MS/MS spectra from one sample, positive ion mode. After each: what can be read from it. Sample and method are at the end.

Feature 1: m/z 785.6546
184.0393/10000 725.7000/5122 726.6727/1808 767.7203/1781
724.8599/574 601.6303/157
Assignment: C45H90N2O6P+; most likely C45H89N2O6P as [M+H]+. No structure assigned. RT 22.5 min.
Annotated peaks: 184.0393: C11H6NO2+

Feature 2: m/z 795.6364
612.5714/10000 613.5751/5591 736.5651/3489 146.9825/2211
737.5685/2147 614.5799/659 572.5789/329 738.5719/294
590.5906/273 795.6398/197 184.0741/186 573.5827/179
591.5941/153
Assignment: C44H89N2NaO6P+; most likely C44H89N2O6P as [M+Na]+. No structure assigned. Likely class: Sphingolipids. RT 22.6 min.
Annotated peaks: 795.6398: C44H89N2NaO6P+ precursor | 736.5651: C41H80NNaO6P+ (loss of C3H9N) | 146.9825: C2H5NaO4P+

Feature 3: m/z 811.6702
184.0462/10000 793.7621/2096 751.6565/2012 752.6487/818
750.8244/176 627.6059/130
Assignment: Ion formula probably C47H92N2O6P+. A better scan would help confirm this. RT 22.4 min.

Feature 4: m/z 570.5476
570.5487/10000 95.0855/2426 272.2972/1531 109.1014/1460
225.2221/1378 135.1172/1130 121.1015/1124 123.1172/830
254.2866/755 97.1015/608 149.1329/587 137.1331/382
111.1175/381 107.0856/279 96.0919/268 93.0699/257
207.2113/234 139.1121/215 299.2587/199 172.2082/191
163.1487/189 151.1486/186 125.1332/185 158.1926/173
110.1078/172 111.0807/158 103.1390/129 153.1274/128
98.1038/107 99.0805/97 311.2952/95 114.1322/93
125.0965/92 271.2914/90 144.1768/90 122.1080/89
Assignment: Ion formula probably C35H72NO4+. A better scan would help confirm this. RT 22.7 min.
Annotated peaks: 570.5487: C35H72NO4+ precursor | 299.2587: C18H35O3+ | 225.2221: C15H29O+ | 207.2113: C15H27+ | 163.1487: C12H19+ | 153.1274: C10H17O+ | 151.1486: C11H19+ | 149.1329: C11H17+ | 139.1121: C9H15O+ | 137.1331: C10H17+ | 135.1172: C10H15+ | 125.1332: C9H17+ | 123.1172: C9H15+ | 121.1015: C9H13+ | 111.1175: C8H15+ | 111.0807: C7H11O+ | 109.1014: C8H13+ | 107.0856: C8H11+ | 97.1015: C7H13+ | 95.0855: C7H11+ | 93.0699: C7H9+

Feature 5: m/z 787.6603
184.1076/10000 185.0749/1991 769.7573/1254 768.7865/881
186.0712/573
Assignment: Ion formula probably C45H90N2O6P+. What was isolated is the M+2 isotope of that ion. RT 22.3 min.

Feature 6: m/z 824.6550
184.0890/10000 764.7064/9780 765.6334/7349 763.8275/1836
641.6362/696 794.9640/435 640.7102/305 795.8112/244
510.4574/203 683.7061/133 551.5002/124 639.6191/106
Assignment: Ion formula probably C48H91NO7P+. A better scan would help confirm this. RT 22.6 min.

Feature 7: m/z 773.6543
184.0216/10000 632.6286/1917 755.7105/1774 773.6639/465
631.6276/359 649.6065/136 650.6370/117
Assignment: Ion formula probably C44H90N2O6P+. A better scan would help confirm this. Some main peaks are unassigned, so the spectrum may be mixed. RT 22.4 min.

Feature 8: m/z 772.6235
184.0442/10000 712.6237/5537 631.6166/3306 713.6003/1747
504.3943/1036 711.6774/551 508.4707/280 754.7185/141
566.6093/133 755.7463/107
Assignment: Ion formula probably C44H87NO7P+. A better scan would help confirm this. RT 22.7 min.
Annotated peaks: 631.6166: C39H84O3P+

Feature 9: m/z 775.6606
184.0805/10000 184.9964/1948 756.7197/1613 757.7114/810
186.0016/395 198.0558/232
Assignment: Ion formula probably C44H90N2O6P+. What was isolated is the M+2 isotope of that ion. RT 22.6 min.

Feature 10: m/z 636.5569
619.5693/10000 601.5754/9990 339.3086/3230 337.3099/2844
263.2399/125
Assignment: Ion formula probably C39H74NO5+. Some main peaks are unassigned, so the spectrum may be mixed. RT 22.4 min.

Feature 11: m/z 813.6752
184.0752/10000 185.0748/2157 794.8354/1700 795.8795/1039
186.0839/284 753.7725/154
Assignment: A weak lead: SM 42:3;O2, C47H91N2O6P, [M+H]+. What was isolated is the M+2 isotope of that ion. RT 22.2 min.

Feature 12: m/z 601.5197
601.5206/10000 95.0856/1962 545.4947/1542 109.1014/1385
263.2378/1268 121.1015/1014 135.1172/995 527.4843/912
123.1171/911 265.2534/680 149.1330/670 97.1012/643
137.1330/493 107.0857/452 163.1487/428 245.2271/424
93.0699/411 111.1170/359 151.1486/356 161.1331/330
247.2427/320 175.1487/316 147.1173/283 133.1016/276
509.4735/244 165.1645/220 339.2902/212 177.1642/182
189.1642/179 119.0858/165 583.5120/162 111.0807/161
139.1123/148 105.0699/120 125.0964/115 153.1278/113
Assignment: Ion formula probably C39H69O4+. RT 22.5 min.
Annotated peaks: 601.5206: C39H69O4+ precursor | 583.5120: C39H67O3+ (loss of H2O) | 545.4947: C36H65O3+ (loss of C3H4O) | 527.4843: C36H63O2+ (loss of C3H6O2) | 509.4735: C36H61O+ (loss of C3H8O3) | 339.2902: C21H39O3+ | 265.2534: C18H33O+ | 263.2378: C18H31O+ | 247.2427: C18H31+ | 245.2271: C18H29+ | 189.1642: C14H21+ | 177.1642: C13H21+ | 175.1487: C13H19+ | 165.1645: C12H21+ | 163.1487: C12H19+ | 161.1331: C12H17+ | 153.1278: C10H17O+ | 151.1486: C11H19+ | 149.1330: C11H17+ | 147.1173: C11H15+ | 139.1123: C9H15O+ | 137.1330: C10H17+ | 135.1172: C10H15+ | 133.1016: C10H13+ | 125.0964: C8H13O+ | 123.1171: C9H15+ | 121.1015: C9H13+ | 119.0858: C9H11+ | 111.1170: C8H15+ | 111.0807: C7H11O+ | 109.1014: C8H13+ | 107.0857: C8H11+ | 105.0699: C8H9+ | 97.1012: C7H13+ | 95.0856: C7H11+ | 93.0699: C7H9+

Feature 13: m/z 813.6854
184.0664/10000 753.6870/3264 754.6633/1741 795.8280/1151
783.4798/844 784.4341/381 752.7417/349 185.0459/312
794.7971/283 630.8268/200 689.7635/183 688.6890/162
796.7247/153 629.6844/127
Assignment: Ion formula probably C47H94N2O6P+. A better scan would help confirm this. RT 22.6 min.

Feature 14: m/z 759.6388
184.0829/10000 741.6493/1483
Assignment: Ion formula probably C43H88N2O6P+. A better scan would help confirm this. RT 22.2 min.

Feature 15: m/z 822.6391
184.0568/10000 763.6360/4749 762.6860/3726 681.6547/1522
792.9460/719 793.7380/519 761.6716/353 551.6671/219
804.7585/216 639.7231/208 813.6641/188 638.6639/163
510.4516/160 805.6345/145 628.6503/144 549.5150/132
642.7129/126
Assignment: Ion formula probably C48H89NO7P+. A better scan would help confirm this. RT 22.3 min.

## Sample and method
Organism or sample type: Homo sapiens
Instrument: LTQ Velos ETD
Study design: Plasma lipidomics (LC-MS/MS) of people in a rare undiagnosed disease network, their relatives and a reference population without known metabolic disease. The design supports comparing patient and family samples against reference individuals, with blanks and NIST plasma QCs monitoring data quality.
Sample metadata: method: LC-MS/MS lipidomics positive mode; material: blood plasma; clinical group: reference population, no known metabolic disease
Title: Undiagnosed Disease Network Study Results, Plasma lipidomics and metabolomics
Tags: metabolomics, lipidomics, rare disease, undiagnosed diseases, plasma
